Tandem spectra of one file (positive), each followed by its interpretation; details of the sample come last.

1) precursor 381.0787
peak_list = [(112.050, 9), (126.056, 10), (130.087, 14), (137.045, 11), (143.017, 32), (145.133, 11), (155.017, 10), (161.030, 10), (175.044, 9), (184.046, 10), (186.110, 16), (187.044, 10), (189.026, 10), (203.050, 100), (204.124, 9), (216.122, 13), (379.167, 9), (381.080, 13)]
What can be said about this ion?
Fragments with one fitting formula: 145.133 C7H17N2O+. No confident formula. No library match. tR 15 s.

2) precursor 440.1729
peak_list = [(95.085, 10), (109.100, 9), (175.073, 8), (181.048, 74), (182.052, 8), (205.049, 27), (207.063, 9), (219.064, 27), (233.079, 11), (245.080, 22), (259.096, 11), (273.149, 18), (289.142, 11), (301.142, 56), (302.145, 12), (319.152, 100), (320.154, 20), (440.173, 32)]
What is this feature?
Tentative composition C21H30NO7S+. (p = 0.69). tR 223 s.
Peak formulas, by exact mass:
- 440.173 = C21H30NO7S+ precursor
- 319.152 = C18H23O5+
- 289.142 = C17H21O4+
- 273.149 = C14H25O3S+
- 245.080 = C14H13O4+
- 233.079 = C13H13O4+
- 219.064 = C12H11O4+
- 207.063 = C11H11O4+
- 205.049 = C11H9O4+
- 181.048 = C9H9O4+
- 175.073 = C11H11O2+
- 109.100 = C8H13+
- 95.085 = C7H11+

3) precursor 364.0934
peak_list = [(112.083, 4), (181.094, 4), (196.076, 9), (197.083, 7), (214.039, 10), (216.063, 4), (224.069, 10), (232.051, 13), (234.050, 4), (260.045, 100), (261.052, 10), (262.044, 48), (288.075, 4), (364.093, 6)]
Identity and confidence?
Tentatively CCOC(=O)c1c(-c2ccccc2Cl)cc(C)nc1COCC(=O)O (C18H18ClNO5, [M+H]+). (p = 0.64). tR 295 s.
Chance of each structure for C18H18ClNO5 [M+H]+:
- CCOC(=O)c1c(-c2ccccc2Cl)cc(C)nc1COCC(=O)O (64%)
- none of these (36%)
Peak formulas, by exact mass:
- 364.093 = C18H19ClNO5+ precursor
- 262.044 = C10H13ClNO5+
- 261.052 = C11H14ClO5+
- 260.045 = C14H11ClNO2+
- 234.050 = C9H13ClNO4+
- 232.051 = C13H11ClNO+
- 224.069 = C14H10NO2+
- 214.039 = C13H9ClN+
- 196.076 = C13H10NO+

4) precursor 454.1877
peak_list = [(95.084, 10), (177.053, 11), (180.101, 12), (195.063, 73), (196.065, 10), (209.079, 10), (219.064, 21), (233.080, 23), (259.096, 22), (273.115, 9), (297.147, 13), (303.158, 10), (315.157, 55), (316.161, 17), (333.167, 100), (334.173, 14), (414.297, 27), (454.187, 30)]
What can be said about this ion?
Fragments with one fitting formula: 95.084 C7H11+. Ranked ion formulas (unconfirmed): C25H28NO7+ (86% of fragment height). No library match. tR 230 s.

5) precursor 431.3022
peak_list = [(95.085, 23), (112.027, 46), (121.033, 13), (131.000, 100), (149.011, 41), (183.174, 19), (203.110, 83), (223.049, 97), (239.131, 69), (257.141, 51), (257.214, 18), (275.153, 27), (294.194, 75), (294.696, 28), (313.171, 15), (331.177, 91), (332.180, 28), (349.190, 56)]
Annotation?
Fragments with one fitting formula: 95.085 C7H11+. No confident formula. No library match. tR 379 s.

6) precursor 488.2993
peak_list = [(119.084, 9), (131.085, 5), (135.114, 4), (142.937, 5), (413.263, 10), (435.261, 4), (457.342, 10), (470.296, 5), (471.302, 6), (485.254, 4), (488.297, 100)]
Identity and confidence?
Ion formula C26H43NNaO6+; adduct and structure open. A better scan would help confirm this. tR 284 s.

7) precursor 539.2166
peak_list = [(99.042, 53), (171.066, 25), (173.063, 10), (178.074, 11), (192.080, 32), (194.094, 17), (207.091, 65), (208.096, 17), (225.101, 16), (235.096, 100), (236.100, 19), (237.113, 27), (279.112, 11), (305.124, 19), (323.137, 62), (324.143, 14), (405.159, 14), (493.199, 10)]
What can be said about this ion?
Ranked ion formulas (unconfirmed): C32H31N2O6+ (93% of fragment height). Top candidate: [M+H]+ of C32H30N2O6. If C32H31N2O6+: main product ions: 405.159 C27H21N2O2+, 323.137 C19H19N2O3+, 305.124 C19H17N2O2+, 279.112 C17H15N2O2+, 235.096 C13H15O4+, 225.101 C14H13N2O+, 207.091 C14H11N2+, 194.094 C14H12N+, 192.080 C14H10N+, 99.042 C5H7O2+. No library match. tR 298 s.

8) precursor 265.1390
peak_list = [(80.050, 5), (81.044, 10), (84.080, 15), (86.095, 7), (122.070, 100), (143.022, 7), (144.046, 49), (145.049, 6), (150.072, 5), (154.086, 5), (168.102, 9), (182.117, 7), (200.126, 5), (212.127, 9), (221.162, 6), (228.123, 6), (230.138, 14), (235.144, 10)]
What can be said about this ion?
Fragments with one fitting formula: 86.095 C5H12N+, 84.080 C5H10N+. Commonly read as 84.080 (lysine or pipecolate immonium), though other structures fit. No confident formula. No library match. tR 13 s.

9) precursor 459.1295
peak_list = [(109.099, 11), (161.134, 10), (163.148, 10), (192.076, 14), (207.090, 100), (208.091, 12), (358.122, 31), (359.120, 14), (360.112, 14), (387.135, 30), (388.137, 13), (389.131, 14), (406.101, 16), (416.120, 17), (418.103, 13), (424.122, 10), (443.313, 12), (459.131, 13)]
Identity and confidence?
[M+Na]+ of C22H21ClN6O2, probably Losartan carboxylic acid, CCCCc1nc(Cl)c(C(=O)O)n1Cc1ccc(-c2ccccc2-c2nn[nH]n2)cc1. Likely class: Benzene and substituted derivatives. (p = 0.82). tR 305 s.
Chance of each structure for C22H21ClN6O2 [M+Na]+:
- Losartan carboxylic acid, CCCCc1nc(Cl)c(C(=O)O)n1Cc1ccc(-c2ccccc2-c2nn[nH]n2)cc1 (82%)
- CCCCc1nc(Cl)c(C(=O)O)n1C(c1ccccc1)c1ccccc1-c1nn[nH]n1 (5%)
- none of these (13%)
Peak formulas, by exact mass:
- 459.131 = C22H21ClN6NaO2+ precursor
- 416.120 = C21H20ClN5NaO+
- 387.135 = C21H21ClN4Na+
- 358.122 = C18H17N5NaO2+

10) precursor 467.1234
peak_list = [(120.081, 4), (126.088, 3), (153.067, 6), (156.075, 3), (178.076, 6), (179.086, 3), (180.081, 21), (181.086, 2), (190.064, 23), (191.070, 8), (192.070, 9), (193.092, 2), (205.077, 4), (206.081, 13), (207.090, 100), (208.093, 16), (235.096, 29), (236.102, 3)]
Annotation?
Tentative composition C22H20ClN6O4+. (p = 0.68). tR 242 s.
Chance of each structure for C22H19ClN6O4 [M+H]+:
- O=Cc1c(Cl)nc(C(O)CCC(=O)O)n1Cc1ccc(-c2ccccc2-c2nn[nH]n2)cc1 (in silico) (10%)
- none of these (90%)
Peak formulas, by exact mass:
- 207.090 = C14H11N2+
- 206.081 = C11H12NO3+
- 190.064 = C14H8N+
- 120.081 = C8H10N+

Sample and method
Sample origin: Homo sapiens
Acquired on: maXis
Study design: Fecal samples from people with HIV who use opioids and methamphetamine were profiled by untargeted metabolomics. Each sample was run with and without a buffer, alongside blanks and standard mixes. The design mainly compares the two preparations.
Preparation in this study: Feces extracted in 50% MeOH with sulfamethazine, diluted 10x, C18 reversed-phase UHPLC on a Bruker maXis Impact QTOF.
Sample metadata: extract: 50% methanol; material: feces; method: C18 RP-UHPLC, Bruker maXis Impact; treatment: no buffer; clinical group: HIV infection with opioid and methamphetamine addiction
Dataset: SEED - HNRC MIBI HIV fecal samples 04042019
Keywords: CMI, SEED, HIV, fecal, Human
